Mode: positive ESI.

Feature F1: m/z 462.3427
462.3429   91 (C24H48NO7+ precursor)
413.1955   6
135.0804   5 (C9H11O+)
133.1013   4 (C10H13+)
132.1022   20 (C6H14NO2+)
123.0805   4 (C8H11O+)
119.0858   5 (C9H11+)
109.1016   4 (C8H13+)
109.0652   4 (C7H9O+)
107.0859   5 (C8H11+)
104.1075   100 (C5H14NO+)
95.0861   6 (C7H11+)
93.0705   4 (C7H9+)
81.0705   5 (C6H9+)
-> Tentatively LDGCC 14:0, CCCCCCCCCCCCCC(=O)OCC(O)COC(OCC[N+](C)(C)C)C(=O)[O-] or a related isomer (C24H47NO7, [M+H]+). It comes off at 9.9 min.
Chance of each structure for C24H47NO7 [M+H]+: LDGCC 14:0, CCCCCCCCCCCCCC(=O)OCC(O)COC(OCC[N+](C)(C)C)C(=O)[O-], p=0.43; something else, p=0.57

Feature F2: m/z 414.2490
365.1961   100 (C20H29O6+ (CH7NO lost))
365.1577   48
347.1852   72 (C20H27O5+ (CH9NO2 lost))
337.2016   56 (C19H29O5+ (C2H7NO2 lost))
333.1697   68 (C19H25O5+ (C2H11NO2 lost))
319.1905   73 (C19H27O4+ (C2H9NO3 lost))
315.1597   76 (C19H23O4+ (C2H13NO3 lost))
305.1749   59 (C18H25O4+)
287.1645   65 (C18H23O3+)
273.1487   63
255.1391   53
231.1379   97
177.0910   46 (C11H13O2+)
171.1170   47 (C13H15+)
159.1167   51 (C12H15+)
145.1012   45 (C11H13+)
137.0964   48 (C9H13O+)
135.0806   48 (C9H11O+)
133.1012   57 (C10H13+)
123.0807   63 (C8H11O+)
121.1015   76 (C9H13+)
119.0858   63 (C9H11+)
109.1018   69 (C8H13+)
109.0652   64 (C7H9O+)
107.0860   73 (C8H11+)
97.0652   59 (C6H9O+)
95.0860   61 (C7H11+)
93.0705   51 (C7H9+)
-> Ion formula probably C21H36NO7+. It comes off at 9.8 min.

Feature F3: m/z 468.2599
450.1000   61
419.2093   74
414.1237   65
401.1948   39
378.1475   65
359.1863   40 (C21H27O5+)
349.1650   58 (C19H25O6+)
341.1753   53 (C21H25O4+)
317.1395   100
303.1163   43
289.1430   41
275.1283   53 (C16H19O4+)
267.1385   62
239.1441   56 (C17H19O+)
219.0564   39
161.0963   48 (C11H13O+)
159.0806   70 (C11H11O+)
133.1013   63 (C10H13+)
131.0859   48 (C10H11+)
124.0761   51
119.0859   44 (C9H11+)
109.0654   45 (C7H9O+)
107.0860   41 (C8H11+)
105.0705   42 (C8H9+)
102.0554   40
95.0497   37 (C6H7O+)
93.0706   38 (C7H9+)
79.0550   70 (C6H7+)
-> The ion is C24H38NO8+. A better scan would help confirm this. It comes off at 9.8 min.

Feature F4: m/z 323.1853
323.1860   100 (C18H27O5+ precursor)
291.1609   97
291.0735   36
263.1659   36
259.1331   33 (C16H19O3+ (C2H8O2 lost))
245.1539   41 (C16H21O2+ (C2H6O3 lost))
231.1380   55 (C15H19O2+ (C3H8O3 lost))
231.1021   45
217.1222   36 (C14H17O2+)
213.1275   42 (C15H17O+)
203.1436   34 (C14H19O+)
203.1073   37 (C13H15O2+)
189.1276   38 (C13H17O+)
185.1329   38 (C14H17+)
183.1019   54 (C10H15O3+)
175.1119   33 (C12H15O+)
171.1169   60 (C13H15+)
161.0963   36 (C11H13O+)
133.1013   39 (C10H13+)
123.0807   72 (C8H11O+)
121.1015   39 (C9H13+)
119.0858   45 (C9H11+)
109.1015   33 (C8H13+)
109.0652   53 (C7H9O+)
107.0859   41 (C8H11+)
105.0703   33 (C8H9+)
95.0861   47 (C7H11+)
81.0705   39 (C6H9+)
-> The ion is C18H27O5+. It comes off at 9.7 min.

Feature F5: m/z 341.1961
326.1512   16
309.1454   23
267.1414   56
263.2009   12 (C17H27O2+ (CH2O4 lost))
254.1300   16 (C17H18O2+•)
253.1037   15
252.1143   17
249.1491   9 (C15H21O3+ (C3H8O3 lost))
235.0958   41
231.1377   10 (C15H19O2+)
223.1127   11 (C16H15O+)
217.1224   10
207.1016   100 (C12H15O3+)
197.1536   15 (C12H21O2+)
181.0860   13 (C10H13O3+)
179.1068   13 (C11H15O2+)
175.1118   8 (C12H15O+)
147.1166   9 (C11H15+)
133.1013   9 (C10H13+)
123.0807   9 (C8H11O+)
121.1014   11 (C9H13+)
119.0858   11 (C9H11+)
109.1016   19 (C8H13+)
109.0652   9 (C7H9O+)
107.0860   10 (C8H11+)
95.0860   15 (C7H11+)
93.0704   10 (C7H9+)
81.0706   9 (C6H9+)
-> C18H29O6+; most likely C18H28O6 as [M+H]+. No structure assigned. It comes off at 9.9 min.

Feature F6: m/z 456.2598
407.2091   100
389.1959   33 (C22H29O6+ (CH9NO2 lost))
375.1805   53 (C21H27O6+ (C2H11NO2 lost))
361.2008   25
357.1701   36 (C21H25O5+ (C2H13NO3 lost))
347.1862   25 (C20H27O5+)
343.1541   24 (C20H23O5+)
329.1751   43 (C20H25O4+)
315.1592   36
301.1436   24
297.1487   29
269.1533   24
255.1387   21
249.1481   34
231.1382   31 (C15H19O2+)
229.1223   23 (C15H17O2+)
187.1117   23 (C13H15O+)
181.0863   25 (C10H13O3+)
175.1120   21 (C12H15O+)
171.1166   32 (C13H15+)
133.1013   23 (C10H13+)
123.0807   25 (C8H11O+)
121.1014   24 (C9H13+)
119.0857   27 (C9H11+)
109.0652   22 (C7H9O+)
107.0860   27 (C8H11+)
104.1074   31
95.0861   26 (C7H11+)
-> The ion is C23H38NO8+. It comes off at 9.8 min.

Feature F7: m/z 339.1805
307.1550   38 (C17H23O5+ (CH4O lost))
275.1281   78 (C16H19O4+ (C2H8O2 lost))
257.1178   18 (C16H17O3+ (C2H10O3 lost))
247.1329   63 (C15H19O3+ (C3H8O3 lost))
233.1169   43 (C14H17O3+)
229.1227   23 (C15H17O2+)
219.1384   28 (C14H19O2+)
215.1069   67
205.1225   40 (C13H17O2+)
187.1120   61 (C13H15O+)
173.0962   33 (C12H13O+)
165.0912   38 (C10H13O2+)
163.0755   73 (C10H11O2+)
159.1170   29 (C12H15+)
153.0550   16 (C8H9O3+)
151.0756   54 (C9H11O2+)
149.1326   18 (C11H17+)
149.0599   19 (C9H9O2+)
145.1014   26 (C11H13+)
123.0808   33 (C8H11O+)
121.1015   16 (C9H13+)
119.0859   18 (C9H11+)
115.0757   33 (C6H11O2+)
109.1015   18 (C8H13+)
109.0653   16 (C7H9O+)
107.0860   26 (C8H11+)
105.0704   100 (C8H9+)
83.0498   32 (C5H7O+)
-> C18H27O6+; most likely C18H26O6 as [M+H]+. No structure assigned. It comes off at 9.8 min.

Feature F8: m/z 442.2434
393.1927   47 (C21H29O7+ (CH7NO lost))
361.1644   41 (C20H25O6+ (C2H11NO2 lost))
343.1541   23 (C20H23O5+ (C2H13NO3 lost))
333.1700   37 (C19H25O5+)
315.1593   34 (C19H23O4+)
301.1436   34
283.1332   26
273.1488   25
255.1386   26
249.1487   24 (C15H21O3+)
235.1327   51 (C14H19O3+)
217.1225   76 (C14H17O2+)
199.1119   25 (C14H15O+)
189.1276   42 (C13H17O+)
179.1068   35 (C11H15O2+)
176.0921   24 (C7H14NO4+)
175.1119   32 (C12H15O+)
161.0961   31 (C11H13O+)
158.0813   100 (C7H12NO3+)
147.1169   28 (C11H15+)
144.0657   95
133.1013   43 (C10H13+)
121.0652   24 (C8H9O+)
119.0859   30 (C9H11+)
109.0652   25 (C7H9O+)
107.0860   25 (C8H11+)
99.0445   31 (C5H7O2+)
93.0704   25 (C7H9+)
-> Ion formula probably C22H36NO8+. It comes off at 9.7 min.

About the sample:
Source given for the study: environmental samples
MS platform: Q Exactive
Preparation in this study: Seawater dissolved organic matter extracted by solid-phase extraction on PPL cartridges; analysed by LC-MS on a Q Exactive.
Run details: extract: solid-phase extraction, PPL cartridge; material: seawater dissolved organic matter; setting: California Current Ecosystem, open ocean
Dataset: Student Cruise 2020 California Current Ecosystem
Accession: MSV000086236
